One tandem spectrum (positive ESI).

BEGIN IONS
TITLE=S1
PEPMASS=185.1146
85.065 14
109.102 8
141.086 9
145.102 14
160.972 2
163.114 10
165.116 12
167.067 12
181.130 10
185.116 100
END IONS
No formula scored well. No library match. It comes off at 2.9 min.

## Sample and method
Instrument: maXis
This injection: run type: blank
Dataset: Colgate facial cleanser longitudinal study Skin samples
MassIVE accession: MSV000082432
